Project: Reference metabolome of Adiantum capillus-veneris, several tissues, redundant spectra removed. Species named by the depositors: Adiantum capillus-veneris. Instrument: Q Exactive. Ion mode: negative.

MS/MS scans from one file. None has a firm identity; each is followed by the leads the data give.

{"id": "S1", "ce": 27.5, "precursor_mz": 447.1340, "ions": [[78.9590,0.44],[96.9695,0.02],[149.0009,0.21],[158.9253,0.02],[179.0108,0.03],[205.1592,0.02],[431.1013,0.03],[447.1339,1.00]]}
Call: Best ion formula, uncertain: C19H29O8P2-.
Peak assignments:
m/z 447.1339 C19H29O8P2- precursor
m/z 149.0009 C4H6O4P-
m/z 96.9695 H2O4P-
m/z 78.9590 O3P-
Chance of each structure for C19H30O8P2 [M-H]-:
CC(C)(C)c1ccc(OP2(=O)OCC3(COP(=O)(O)OC3)CO2)c(C(C)(C)C)c1 (0.47)
not listed (0.53)

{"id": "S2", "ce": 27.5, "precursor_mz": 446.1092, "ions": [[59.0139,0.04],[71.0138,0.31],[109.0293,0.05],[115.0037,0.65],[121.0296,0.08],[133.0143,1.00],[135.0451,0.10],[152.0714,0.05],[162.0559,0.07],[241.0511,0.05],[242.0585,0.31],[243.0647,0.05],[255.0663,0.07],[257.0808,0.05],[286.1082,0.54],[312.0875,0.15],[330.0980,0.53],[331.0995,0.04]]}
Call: Best ion formula, uncertain: C21H20NO10-.
Peak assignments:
m/z 286.1082 C16H16NO4-
m/z 255.0663 C15H11O4-
m/z 242.0585 C14H10O4-•
m/z 241.0511 C14H9O4-
m/z 162.0559 C9H8NO2-
m/z 152.0714 C8H10NO2-
m/z 135.0451 C8H7O2-
m/z 133.0143 C4H5O5-
m/z 121.0296 C7H5O2-
m/z 115.0037 C4H3O4-
m/z 109.0293 C6H5O2-
m/z 71.0138 C3H3O2-
m/z 59.0139 C2H3O2-

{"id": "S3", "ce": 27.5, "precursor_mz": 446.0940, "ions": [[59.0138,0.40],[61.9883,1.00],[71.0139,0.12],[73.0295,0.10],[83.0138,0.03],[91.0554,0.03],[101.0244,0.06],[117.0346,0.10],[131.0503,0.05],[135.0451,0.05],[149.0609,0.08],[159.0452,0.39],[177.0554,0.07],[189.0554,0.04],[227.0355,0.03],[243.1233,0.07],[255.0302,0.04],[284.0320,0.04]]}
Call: By mass alone: 131.0503 C9H7O-, 117.0346 C8H5O-, 101.0244 C4H5O3-, 73.0295 C3H5O2-, 71.0139 C3H3O2-, 59.0138 C2H3O2-.

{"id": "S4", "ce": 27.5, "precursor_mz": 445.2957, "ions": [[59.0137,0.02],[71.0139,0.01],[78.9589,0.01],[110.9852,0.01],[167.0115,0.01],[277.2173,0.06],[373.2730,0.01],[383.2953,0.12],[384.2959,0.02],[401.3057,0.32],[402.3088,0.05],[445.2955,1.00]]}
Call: C27H41O5-; most likely C27H42O5 as [M-H]-. No structure assigned.

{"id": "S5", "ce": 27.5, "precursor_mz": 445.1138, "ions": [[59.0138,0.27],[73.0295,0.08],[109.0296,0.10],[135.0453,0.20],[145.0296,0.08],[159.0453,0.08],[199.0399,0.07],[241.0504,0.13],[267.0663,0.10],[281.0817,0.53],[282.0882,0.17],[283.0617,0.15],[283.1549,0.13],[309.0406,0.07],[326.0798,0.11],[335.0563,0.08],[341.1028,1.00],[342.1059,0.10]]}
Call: C22H21O10-; most likely C22H22O10 as [M-H]-. No structure assigned.
Peak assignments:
m/z 335.0563 C19H11O6-
m/z 326.0798 C18H14O6-•
m/z 309.0406 C17H9O6-
m/z 283.0617 C16H11O5-
m/z 281.0817 C17H13O4-
m/z 267.0663 C16H11O4-
m/z 241.0504 C14H9O4-
m/z 199.0399 C12H7O3-
m/z 159.0453 C10H7O2-
m/z 145.0296 C9H5O2-
m/z 135.0453 C8H7O2-
m/z 109.0296 C6H5O2-
m/z 73.0295 C3H5O2-
m/z 59.0138 C2H3O2-

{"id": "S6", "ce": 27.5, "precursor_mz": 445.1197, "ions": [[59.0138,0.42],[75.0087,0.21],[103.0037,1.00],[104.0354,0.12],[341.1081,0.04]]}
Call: By mass alone: 104.0354 C3H6NO3-, 103.0037 C3H3O4-, 75.0087 C2H3O3-, 59.0138 C2H3O2-.

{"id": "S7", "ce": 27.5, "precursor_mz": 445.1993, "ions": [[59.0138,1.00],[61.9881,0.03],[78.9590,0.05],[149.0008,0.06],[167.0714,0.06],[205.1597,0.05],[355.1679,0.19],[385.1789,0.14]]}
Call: Neutral losses: C2H4O2 to 385.1789. Ranked ion formulas (unconfirmed): C21H34O8P- (85% of fragment height). The first would be C21H35O8P as [M-H]-. Under C21H34O8P-: main product ions: 385.1789 C19H30O6P-, 355.1679 C18H28O5P-, 205.1597 C14H21O-, 167.0714 C9H11O3-, 149.0008 C4H6O4P-, 78.9590 O3P-, 59.0138 C2H3O2-.

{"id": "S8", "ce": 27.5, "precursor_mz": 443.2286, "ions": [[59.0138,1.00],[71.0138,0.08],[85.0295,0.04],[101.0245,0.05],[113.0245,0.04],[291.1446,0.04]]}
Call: Best ion formula, uncertain: C22H35O9-.
Peak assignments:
m/z 113.0245 C5H5O3-
m/z 101.0245 C4H5O3-
m/z 71.0138 C3H3O2-
m/z 59.0138 C2H3O2-

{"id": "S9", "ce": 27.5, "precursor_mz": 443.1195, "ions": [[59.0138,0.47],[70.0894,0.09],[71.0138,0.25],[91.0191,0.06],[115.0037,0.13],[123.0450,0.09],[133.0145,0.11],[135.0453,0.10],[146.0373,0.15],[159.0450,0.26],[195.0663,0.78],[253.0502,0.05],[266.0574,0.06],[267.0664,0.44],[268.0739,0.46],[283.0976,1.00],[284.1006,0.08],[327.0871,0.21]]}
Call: Best ion formula, uncertain: C19H23O12-.
Peak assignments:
m/z 283.0976 C17H15O4-
m/z 268.0739 C16H12O4-•
m/z 267.0664 C16H11O4-
m/z 195.0663 C10H11O4-
m/z 159.0450 C10H7O2-
m/z 146.0373 C9H6O2-•
m/z 135.0453 C8H7O2-
m/z 133.0145 C4H5O5-
m/z 123.0450 C7H7O2-
m/z 115.0037 C4H3O4-
m/z 71.0138 C3H3O2-
m/z 59.0138 C2H3O2-

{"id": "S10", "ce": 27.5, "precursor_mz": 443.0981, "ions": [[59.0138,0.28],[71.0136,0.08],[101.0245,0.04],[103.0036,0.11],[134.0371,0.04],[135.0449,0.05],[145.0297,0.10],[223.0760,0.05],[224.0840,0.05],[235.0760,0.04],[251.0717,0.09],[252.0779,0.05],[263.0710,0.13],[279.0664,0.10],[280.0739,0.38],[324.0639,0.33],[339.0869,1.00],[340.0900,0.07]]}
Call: C22H19O10-; most likely C22H20O10 as [M-H]-. No structure assigned.
Peak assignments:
m/z 324.0639 C18H12O6-•
m/z 280.0739 C17H12O4-•
m/z 279.0664 C17H11O4-
m/z 263.0710 C17H11O3-
m/z 251.0717 C16H11O3-
m/z 235.0760 C16H11O2-
m/z 145.0297 C9H5O2-
m/z 135.0449 C8H7O2-
m/z 103.0036 C3H3O4-
m/z 101.0245 C4H5O3-
m/z 71.0136 C3H3O2-
m/z 59.0138 C2H3O2-

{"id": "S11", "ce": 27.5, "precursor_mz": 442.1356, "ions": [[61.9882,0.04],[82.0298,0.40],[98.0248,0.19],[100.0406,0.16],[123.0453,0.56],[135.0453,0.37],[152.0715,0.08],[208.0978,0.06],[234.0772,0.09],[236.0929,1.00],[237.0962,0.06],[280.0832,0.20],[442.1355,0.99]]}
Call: Best ion formula, uncertain: C19H24NO11-.
Peak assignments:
m/z 442.1355 C19H24NO11- precursor
m/z 280.0832 C13H14NO6-
m/z 236.0929 C12H14NO4-
m/z 234.0772 C12H12NO4-
m/z 208.0978 C11H14NO3-
m/z 152.0715 C8H10NO2-
m/z 135.0453 C8H7O2-
m/z 123.0453 C7H7O2-
m/z 100.0406 C4H6NO2-
m/z 98.0248 C4H4NO2-
m/z 82.0298 C4H4NO-

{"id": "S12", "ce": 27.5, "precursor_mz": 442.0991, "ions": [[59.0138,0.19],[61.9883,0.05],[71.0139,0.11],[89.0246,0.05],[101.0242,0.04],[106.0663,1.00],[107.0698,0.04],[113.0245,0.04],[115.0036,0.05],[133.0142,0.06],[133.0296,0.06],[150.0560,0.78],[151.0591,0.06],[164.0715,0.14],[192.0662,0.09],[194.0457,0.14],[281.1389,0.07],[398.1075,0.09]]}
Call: By mass alone: 150.0560 C8H8NO2-, 115.0036 C4H3O4-, 106.0663 C7H8N-, 89.0246 C3H5O3-, 71.0139 C3H3O2-, 59.0138 C2H3O2-.

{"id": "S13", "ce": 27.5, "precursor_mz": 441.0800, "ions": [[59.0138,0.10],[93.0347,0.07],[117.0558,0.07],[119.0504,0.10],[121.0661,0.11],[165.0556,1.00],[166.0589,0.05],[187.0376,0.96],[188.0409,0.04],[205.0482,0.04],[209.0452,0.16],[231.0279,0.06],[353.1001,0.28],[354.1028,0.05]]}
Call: By mass alone: 121.0661 C8H9O-, 117.0558 C5H9O3-, 93.0347 C6H5O-, 59.0138 C2H3O2-.

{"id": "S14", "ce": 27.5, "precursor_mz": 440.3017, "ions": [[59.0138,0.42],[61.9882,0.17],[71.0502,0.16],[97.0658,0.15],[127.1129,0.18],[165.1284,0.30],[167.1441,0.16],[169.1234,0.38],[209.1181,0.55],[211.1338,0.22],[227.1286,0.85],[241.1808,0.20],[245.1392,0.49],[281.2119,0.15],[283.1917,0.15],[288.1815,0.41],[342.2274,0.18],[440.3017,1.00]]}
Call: Best ion formula, uncertain: C24H42NO6-.
Peak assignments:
m/z 440.3017 C24H42NO6- precursor
m/z 288.1815 C14H26NO5-
m/z 283.1917 C16H27O4-
m/z 245.1392 C12H21O5-
m/z 241.1808 C14H25O3-
m/z 227.1286 C12H19O4-
m/z 211.1338 C12H19O3-
m/z 209.1181 C12H17O3-
m/z 169.1234 C10H17O2-
m/z 167.1441 C11H19O-
m/z 165.1284 C11H17O-
m/z 127.1129 C8H15O-
m/z 97.0658 C6H9O-
m/z 71.0502 C4H7O-
m/z 59.0138 C2H3O2-

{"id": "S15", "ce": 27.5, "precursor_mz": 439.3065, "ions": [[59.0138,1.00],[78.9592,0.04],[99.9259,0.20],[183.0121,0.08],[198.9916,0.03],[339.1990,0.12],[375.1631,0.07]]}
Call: By mass alone: 59.0138 C2H3O2-. Ranked ion formulas (unconfirmed): C25H43O6- (31% of fragment height).

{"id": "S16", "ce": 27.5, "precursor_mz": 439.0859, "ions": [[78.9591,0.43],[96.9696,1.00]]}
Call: Best ion formula, uncertain: C12H24O15P-.
Peak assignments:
m/z 96.9696 H2O4P-
m/z 78.9591 O3P-

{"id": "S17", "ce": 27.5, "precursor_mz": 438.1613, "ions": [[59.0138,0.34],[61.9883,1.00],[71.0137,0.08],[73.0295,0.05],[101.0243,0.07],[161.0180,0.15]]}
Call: By mass alone: 101.0243 C4H5O3-, 71.0137 C3H3O2-, 59.0138 C2H3O2-.

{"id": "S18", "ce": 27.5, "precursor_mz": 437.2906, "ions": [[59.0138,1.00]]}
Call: Best ion formula, uncertain: C25H41O6-.
Peak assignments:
m/z 59.0138 C2H3O2-

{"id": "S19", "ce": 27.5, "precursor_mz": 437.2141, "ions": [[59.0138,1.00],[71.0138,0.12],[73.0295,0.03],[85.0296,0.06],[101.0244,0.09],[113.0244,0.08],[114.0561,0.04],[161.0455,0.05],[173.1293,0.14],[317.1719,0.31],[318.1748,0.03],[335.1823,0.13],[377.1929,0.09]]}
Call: Ranked ion formulas (unconfirmed): C18H33N2O10- (85% of fragment height). Under C18H33N2O10-: fragment formulas: 377.1929 C16H29N2O8-, 335.1823 C14H27N2O7-, 317.1719 C14H25N2O6-, 173.1293 C8H17N2O2-, 161.0455 C6H9O5-, 113.0244 C5H5O3-, 101.0244 C4H5O3-, 85.0296 C4H5O2-, 71.0138 C3H3O2-, 59.0138 C2H3O2-.

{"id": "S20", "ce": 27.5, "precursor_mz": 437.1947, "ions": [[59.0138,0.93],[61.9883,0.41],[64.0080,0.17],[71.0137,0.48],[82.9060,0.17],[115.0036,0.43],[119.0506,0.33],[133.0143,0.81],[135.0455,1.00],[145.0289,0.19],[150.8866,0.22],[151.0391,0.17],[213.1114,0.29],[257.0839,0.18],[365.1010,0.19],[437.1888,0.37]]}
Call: By mass alone: 115.0036 C4H3O4-, 71.0137 C3H3O2-, 59.0138 C2H3O2-.

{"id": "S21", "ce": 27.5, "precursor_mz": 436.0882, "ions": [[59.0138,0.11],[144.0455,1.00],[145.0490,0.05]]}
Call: By mass alone: 144.0455 C9H6NO-, 59.0138 C2H3O2-.

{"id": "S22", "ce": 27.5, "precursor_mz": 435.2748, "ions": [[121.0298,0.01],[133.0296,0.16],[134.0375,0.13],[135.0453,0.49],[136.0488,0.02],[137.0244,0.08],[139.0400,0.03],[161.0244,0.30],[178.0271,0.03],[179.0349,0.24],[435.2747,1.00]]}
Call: Best ion formula, uncertain: C25H39O6-.
Peak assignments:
m/z 435.2747 C25H39O6- precursor
m/z 179.0349 C9H7O4-
m/z 161.0244 C9H5O3-
m/z 139.0400 C7H7O3-
m/z 137.0244 C7H5O3-
m/z 135.0453 C8H7O2-
m/z 134.0375 C8H6O2-•
m/z 133.0296 C8H5O2-
Chance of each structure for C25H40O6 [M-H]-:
O=C(C=Cc1ccc(O)c(O)c1)OC(CCCCCCO)CCCCCCCCCO (0.24)
O=C(C=Cc1ccc(O)c(O)c1)OC(CCCCCCCO)CCCCCCCCO (in silico) (0.03)
not listed (0.73)

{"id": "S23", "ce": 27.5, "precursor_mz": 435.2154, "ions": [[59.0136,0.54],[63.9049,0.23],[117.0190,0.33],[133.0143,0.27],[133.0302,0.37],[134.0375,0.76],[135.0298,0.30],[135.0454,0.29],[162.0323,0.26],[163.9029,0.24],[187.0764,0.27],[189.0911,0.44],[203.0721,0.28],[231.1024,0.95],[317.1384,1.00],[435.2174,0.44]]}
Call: By mass alone: 59.0136 C2H3O2-.

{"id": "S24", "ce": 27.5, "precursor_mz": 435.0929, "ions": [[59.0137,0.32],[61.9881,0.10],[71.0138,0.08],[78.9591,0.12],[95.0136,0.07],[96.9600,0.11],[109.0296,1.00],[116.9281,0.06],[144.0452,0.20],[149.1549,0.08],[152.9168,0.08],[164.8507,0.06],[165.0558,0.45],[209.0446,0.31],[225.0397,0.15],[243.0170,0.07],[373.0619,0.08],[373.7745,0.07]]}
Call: Best ion formula, uncertain: C20H19O11-.
Peak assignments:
m/z 165.0558 C9H9O3-
m/z 109.0296 C6H5O2-
m/z 95.0136 C5H3O2-
m/z 71.0138 C3H3O2-
m/z 59.0137 C2H3O2-

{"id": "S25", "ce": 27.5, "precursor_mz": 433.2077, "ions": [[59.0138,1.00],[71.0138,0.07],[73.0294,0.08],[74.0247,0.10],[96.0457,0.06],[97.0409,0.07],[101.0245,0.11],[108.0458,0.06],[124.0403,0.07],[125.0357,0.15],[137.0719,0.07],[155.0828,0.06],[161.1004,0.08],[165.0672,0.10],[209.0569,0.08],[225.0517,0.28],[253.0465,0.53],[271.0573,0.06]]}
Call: By mass alone: 155.0828 C7H11N2O2-, 125.0357 C5H5N2O2-, 124.0403 C6H6NO2-, 108.0458 C6H6NO-, 101.0245 C4H5O3-, 97.0409 C4H5N2O-, 96.0457 C5H6NO-, 74.0247 C2H4NO2-, 73.0294 C3H5O2-, 71.0138 C3H3O2-, 59.0138 C2H3O2-.
